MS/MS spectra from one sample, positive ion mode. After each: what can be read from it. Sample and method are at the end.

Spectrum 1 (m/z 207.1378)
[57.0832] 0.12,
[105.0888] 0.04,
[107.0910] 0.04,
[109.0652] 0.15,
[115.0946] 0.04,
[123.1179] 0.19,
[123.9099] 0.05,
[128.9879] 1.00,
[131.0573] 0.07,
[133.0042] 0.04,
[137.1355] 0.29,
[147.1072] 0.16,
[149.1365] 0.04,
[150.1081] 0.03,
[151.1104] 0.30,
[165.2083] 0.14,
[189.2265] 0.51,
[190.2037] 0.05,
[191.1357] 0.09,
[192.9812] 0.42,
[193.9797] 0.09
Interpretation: Composition C13H19O2+; not identified further. This scan alone may not settle the call. Much of the strong signal is not assigned to this ion. Elutes at 11.0 min.

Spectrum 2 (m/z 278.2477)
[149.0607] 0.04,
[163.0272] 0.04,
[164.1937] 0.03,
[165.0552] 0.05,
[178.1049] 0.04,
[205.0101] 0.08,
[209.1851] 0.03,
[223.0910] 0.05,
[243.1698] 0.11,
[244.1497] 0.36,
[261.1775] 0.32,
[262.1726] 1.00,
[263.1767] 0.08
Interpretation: Composition C18H32NO+; not identified further. This scan alone may not settle the call. Much of the strong signal is not assigned to this ion. Elutes at 11.8 min.

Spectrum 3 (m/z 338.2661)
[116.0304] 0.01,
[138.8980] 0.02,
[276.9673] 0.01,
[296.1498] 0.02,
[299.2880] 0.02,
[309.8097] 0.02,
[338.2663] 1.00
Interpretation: Best ion formula, uncertain: C18H37NNaO3+. This ion alone may not settle the call. Elutes at 10.7 min.

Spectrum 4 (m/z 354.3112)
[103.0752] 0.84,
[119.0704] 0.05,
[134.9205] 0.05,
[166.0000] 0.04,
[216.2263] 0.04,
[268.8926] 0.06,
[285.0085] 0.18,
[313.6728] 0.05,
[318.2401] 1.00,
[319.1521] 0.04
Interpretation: Likely siloxane background ion. This scan alone may not settle the call. (p = 0.93). Elutes at 11.9 min.

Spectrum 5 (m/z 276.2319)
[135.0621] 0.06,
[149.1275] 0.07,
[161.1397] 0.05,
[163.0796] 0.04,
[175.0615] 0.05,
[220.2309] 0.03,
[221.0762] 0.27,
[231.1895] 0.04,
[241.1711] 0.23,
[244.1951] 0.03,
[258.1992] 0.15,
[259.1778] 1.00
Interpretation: Composition C18H30NO+; not identified further. This scan alone may not settle the call. Much of the strong signal is not assigned to this ion. Elutes at 10.1 min.

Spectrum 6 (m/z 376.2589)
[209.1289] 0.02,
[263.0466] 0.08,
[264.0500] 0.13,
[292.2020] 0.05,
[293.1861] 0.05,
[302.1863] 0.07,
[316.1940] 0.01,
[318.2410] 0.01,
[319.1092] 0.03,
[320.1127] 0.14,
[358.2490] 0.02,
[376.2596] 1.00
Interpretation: Best ion formula, uncertain: C21H34N3O3+. The call may need more than this one scan. Elutes at 11.7 min.

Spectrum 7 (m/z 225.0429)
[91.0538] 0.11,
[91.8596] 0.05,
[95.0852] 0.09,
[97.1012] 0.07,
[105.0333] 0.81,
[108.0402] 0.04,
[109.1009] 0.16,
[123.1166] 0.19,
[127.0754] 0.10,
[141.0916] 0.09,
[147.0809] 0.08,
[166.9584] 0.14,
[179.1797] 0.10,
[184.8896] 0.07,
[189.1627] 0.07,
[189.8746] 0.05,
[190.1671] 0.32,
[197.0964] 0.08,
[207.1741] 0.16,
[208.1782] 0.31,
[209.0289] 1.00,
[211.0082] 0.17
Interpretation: By mass alone: 127.0754 C7H11O2+, 91.0538 C7H7+. Elutes at 12.1 min.

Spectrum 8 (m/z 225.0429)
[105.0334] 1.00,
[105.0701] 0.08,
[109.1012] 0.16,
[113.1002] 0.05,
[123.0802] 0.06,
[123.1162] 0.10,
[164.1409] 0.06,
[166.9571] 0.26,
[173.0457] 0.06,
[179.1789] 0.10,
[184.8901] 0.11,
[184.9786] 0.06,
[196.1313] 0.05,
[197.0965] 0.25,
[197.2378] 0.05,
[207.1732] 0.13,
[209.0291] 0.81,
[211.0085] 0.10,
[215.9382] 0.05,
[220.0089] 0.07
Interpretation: By mass alone: 105.0701 C8H9+. Elutes at 10.9 min.

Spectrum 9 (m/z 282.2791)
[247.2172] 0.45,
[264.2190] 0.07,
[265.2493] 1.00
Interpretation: Best ion formula, uncertain: C18H36NO+. Elutes at 12.0 min.

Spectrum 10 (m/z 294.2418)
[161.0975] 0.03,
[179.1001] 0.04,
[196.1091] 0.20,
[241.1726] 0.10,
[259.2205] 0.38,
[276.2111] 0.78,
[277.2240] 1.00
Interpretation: Composition C18H32NO2+; not identified further. This scan alone may not settle the call. Much of the strong signal is not assigned to this ion. Elutes at 10.3 min.

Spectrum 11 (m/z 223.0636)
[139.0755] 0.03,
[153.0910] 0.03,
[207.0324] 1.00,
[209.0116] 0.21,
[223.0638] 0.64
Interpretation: Likely siloxane background ion. (p = 0.95). Elutes at 12.0 min.

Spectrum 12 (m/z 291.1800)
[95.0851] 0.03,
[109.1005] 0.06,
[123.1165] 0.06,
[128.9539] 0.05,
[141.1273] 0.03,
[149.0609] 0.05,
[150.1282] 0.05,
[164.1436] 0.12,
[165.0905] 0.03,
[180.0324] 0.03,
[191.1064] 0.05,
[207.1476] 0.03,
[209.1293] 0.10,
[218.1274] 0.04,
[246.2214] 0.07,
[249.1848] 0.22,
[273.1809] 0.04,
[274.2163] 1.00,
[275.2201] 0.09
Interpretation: Best ion formula, uncertain: C14H27O6+. This ion alone may not settle the call. Elutes at 11.4 min.

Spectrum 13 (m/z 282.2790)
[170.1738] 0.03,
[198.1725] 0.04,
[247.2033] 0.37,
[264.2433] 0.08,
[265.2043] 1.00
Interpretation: Best ion formula, uncertain: C18H36NO+. Much of the strong signal is not assigned to this ion. Elutes at 11.0 min.

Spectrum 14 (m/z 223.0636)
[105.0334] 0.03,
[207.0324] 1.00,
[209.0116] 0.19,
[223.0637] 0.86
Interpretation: Likely siloxane background ion. (p = 0.95). Elutes at 10.6 min.

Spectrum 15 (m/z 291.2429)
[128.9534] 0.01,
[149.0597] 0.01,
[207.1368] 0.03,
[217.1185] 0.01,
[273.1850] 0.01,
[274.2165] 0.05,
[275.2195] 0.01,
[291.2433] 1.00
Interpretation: Best ion formula, uncertain: C18H31N2O+. This scan alone may not settle the call. Elutes at 10.4 min.

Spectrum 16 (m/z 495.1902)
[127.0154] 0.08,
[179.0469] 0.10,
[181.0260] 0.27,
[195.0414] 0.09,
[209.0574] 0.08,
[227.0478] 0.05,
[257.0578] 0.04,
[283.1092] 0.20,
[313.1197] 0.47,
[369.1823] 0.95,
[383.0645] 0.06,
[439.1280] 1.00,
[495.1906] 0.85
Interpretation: Losses from the precursor: C4H8 to 439.1280. Ranked ion formulas (unconfirmed): C21H37O9P2+ (94% of fragment height). The first would be C21H36O9P2 as [M+H]+. Under C21H37O9P2+: assigned ions: 439.1280 C17H29O9P2+, 383.0645 C13H21O9P2+, 369.1823 C19H30O5P+, 313.1197 C15H22O5P+, 283.1092 C14H20O4P+, 227.0478 C10H12O4P+, 209.0574 C7H14O5P+, 195.0414 C6H12O5P+, 181.0260 C5H10O5P+, 179.0469 C6H12O4P+, 127.0154 C2H8O4P+. Elutes at 10.1 min.

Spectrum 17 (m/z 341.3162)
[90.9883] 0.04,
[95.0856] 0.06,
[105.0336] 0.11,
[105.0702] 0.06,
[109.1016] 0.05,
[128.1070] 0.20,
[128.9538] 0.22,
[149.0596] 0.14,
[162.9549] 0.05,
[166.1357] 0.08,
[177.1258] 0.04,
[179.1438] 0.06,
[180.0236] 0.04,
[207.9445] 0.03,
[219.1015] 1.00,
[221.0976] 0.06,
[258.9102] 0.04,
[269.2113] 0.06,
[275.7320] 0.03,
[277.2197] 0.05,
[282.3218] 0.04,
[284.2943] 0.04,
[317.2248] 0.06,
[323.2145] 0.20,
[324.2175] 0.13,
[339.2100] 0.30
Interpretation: By mass alone: 128.1070 C7H14NO+, 105.0702 C8H9+, 95.0856 C7H11+. Elutes at 11.4 min.

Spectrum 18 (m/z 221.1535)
[95.0859] 0.01,
[99.0443] 0.01,
[118.9842] 0.01,
[137.0599] 0.02 C8H9O2+ loss of C6H12,
[149.0597] 0.01 C9H9O2+ loss of C5H12,
[150.9358] 0.01,
[151.0762] 0.01,
[161.0311] 0.02,
[161.0959] 0.02 C11H13O+ loss of C3H8O,
[163.1127] 0.02,
[165.0547] 0.30,
[165.0913] 0.12 C10H13O2+ loss of C4H8,
[175.1110] 0.02 C12H15O+ loss of C2H6O,
[175.1478] 0.03 C13H19+ loss of CH2O2,
[179.1067] 0.17 C11H15O2+ loss of C3H6,
[193.1011] 0.01,
[193.1230] 0.02 C12H17O2+ loss of C2H4,
[203.1063] 0.03,
[203.1431] 0.06 C14H19O+ loss of H2O,
[203.1792] 0.02,
[221.1537] 1.00 precursor
Interpretation: Likely formula C14H20O2 ([M+H]+, ion C14H21O2+). (p = 0.75). Elutes at 11.8 min.

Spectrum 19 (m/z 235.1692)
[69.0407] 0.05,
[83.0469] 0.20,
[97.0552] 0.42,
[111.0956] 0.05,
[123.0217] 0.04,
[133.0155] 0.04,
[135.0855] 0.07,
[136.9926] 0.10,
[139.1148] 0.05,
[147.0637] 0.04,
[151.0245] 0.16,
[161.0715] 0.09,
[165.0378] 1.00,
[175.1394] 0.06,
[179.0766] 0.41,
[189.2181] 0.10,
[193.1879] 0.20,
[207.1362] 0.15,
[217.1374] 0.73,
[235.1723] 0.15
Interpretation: Composition C15H23O2+; not identified further. This scan alone may not settle the call. Much of the strong signal is not assigned to this ion. Elutes at 11.4 min.

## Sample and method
Species: Homo sapiens
MS platform: LTQ Orbitrap Velos
Material: Calu-3 2B4 cells
Treatment: icMERS-CoV infection
Method: lipidomics, positive mode
Time: 24 hours
Data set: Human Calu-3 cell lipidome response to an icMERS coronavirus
